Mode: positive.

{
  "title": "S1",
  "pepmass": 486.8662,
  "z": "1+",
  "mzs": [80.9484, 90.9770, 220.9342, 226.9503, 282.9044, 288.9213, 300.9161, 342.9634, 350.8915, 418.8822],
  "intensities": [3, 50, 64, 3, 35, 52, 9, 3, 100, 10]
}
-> Likely inorganic or metal-containing ion. Observed at 5.4 min. Collision energy 25.

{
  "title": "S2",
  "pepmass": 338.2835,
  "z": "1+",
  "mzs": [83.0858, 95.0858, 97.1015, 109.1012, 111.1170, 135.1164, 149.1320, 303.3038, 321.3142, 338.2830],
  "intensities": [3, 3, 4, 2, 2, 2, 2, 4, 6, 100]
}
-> Low-mass fragments fit 111.1170 C8H15+, 109.1012 C8H13+, 97.1015 C7H13+, 95.0858 C7H11+, 83.0858 C6H11+. The spectrum may be mixed. Observed at 5.4 min. Collision energy 25.

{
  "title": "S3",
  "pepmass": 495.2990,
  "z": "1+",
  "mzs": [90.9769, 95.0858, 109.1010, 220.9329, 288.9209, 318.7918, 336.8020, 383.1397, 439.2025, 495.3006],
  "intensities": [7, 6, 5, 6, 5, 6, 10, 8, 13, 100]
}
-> Ion formula probably C29H45NaO3P+. Another ion of the same compound would help confirm this. Observed at 5.4 min. Collision energy 25.

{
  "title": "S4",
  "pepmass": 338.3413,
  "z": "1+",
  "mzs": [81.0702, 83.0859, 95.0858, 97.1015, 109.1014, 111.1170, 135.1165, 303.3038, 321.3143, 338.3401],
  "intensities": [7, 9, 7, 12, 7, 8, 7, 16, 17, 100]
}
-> The ion is C22H44NO+. Class: Fatty Acyls. The spectrum may be mixed. Observed at 5.5 min. Collision energy 25.
Peaks:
338.3401 = precursor
135.1165 = C10H15+
111.1170 = C8H15+
109.1014 = C8H13+
97.1015 = C7H13+
95.0858 = C7H11+
83.0859 = C6H11+
81.0702 = C6H9+

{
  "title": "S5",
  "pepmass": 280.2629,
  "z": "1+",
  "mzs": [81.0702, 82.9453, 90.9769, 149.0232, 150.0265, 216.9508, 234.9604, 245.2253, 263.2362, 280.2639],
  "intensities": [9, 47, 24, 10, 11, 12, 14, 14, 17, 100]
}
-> The ion is C18H34NO+. Another ion of the same compound would help confirm this. Observed at 5.4 min. Collision energy 25.

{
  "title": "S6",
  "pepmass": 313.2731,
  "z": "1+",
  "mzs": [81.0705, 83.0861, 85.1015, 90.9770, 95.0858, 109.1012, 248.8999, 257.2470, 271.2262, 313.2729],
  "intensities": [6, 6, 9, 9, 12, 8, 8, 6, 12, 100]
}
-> Probably MG 16:0, C19H38O4, as [M+H-H2O]+. Observed at 5.5 min. Collision energy 25.
Peaks:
313.2729 = precursor
271.2262 = C16H31O3+
257.2470 = C16H33O2+
109.1012 = C8H13+
95.0858 = C7H11+
85.1015 = C6H13+
83.0861 = C6H11+
81.0705 = C6H9+

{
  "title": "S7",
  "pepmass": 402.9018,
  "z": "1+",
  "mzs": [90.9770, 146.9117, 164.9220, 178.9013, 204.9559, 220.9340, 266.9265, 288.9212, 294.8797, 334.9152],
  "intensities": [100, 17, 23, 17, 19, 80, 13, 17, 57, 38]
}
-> Likely inorganic or metal-containing ion. Observed at 5.4 min. Collision energy 25.

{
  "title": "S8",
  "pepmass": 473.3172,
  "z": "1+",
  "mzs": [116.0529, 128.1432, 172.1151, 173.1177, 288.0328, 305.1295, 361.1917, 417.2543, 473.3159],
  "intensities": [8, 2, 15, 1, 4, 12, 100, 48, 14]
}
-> Ion formula probably C29H46O3P+. Observed at 5.4 min. Collision energy 25.

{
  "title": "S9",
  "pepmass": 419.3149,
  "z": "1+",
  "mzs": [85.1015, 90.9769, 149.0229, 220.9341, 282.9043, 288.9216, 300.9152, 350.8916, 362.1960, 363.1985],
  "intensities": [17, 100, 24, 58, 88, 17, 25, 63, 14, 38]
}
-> The ion is C26H43O4+. Some main peaks are unassigned, so the spectrum may be mixed. The spectrum may be mixed. Observed at 5.4 min. Collision energy 25.

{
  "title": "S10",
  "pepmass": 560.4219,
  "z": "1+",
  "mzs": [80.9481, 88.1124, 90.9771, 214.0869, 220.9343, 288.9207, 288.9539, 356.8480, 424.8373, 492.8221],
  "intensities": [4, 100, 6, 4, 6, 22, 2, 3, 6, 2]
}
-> Tentative formulas, best first: C34H59NO3P+ (score 0.09, explains 33%). Low-mass fragments fit 88.1124 C5H14N+. Observed at 5.4 min. Collision energy 25.

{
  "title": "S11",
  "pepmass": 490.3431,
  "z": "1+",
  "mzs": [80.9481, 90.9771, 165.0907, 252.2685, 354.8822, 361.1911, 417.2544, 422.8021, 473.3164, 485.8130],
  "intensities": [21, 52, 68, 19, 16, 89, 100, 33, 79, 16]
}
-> Ion formula probably C29H49NO3P+. Another ion of the same compound would help confirm this. Observed at 5.4 min. Collision energy 25.

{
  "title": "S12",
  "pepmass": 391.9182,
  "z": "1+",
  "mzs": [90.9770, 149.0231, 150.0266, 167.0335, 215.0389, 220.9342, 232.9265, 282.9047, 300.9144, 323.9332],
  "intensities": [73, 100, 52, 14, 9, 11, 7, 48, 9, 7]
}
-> Likely inorganic or metal-containing ion. Observed at 5.4 min. Collision energy 25.

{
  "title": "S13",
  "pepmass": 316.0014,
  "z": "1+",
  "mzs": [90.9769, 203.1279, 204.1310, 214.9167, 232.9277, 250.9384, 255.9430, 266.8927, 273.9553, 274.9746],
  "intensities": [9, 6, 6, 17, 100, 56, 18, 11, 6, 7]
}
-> Likely inorganic or metal-containing ion. Observed at 5.5 min. Collision energy 25.

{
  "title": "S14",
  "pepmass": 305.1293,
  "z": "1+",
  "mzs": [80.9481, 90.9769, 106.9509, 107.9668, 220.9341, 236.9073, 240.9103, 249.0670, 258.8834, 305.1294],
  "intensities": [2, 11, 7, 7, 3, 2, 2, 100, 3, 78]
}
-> Tentative formulas, best first: C17H22O3P+ (score 0.25, explains 34%). Losses from the precursor: C4H8 to 249.0670. The spectrum may be mixed. Observed at 5.4 min. Collision energy 25.

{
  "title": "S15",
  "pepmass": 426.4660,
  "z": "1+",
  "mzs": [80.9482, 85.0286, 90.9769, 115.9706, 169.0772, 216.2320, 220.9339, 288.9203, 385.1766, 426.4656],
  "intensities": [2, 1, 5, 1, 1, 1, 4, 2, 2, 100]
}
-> Ion formula probably C28H60NO+. This spectrum alone may not be enough to confirm it. Observed at 5.4 min. Collision energy 25.

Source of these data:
Sample origin: Homo sapiens
Instrument: ABI Sciex 6600 TripleTOF
Study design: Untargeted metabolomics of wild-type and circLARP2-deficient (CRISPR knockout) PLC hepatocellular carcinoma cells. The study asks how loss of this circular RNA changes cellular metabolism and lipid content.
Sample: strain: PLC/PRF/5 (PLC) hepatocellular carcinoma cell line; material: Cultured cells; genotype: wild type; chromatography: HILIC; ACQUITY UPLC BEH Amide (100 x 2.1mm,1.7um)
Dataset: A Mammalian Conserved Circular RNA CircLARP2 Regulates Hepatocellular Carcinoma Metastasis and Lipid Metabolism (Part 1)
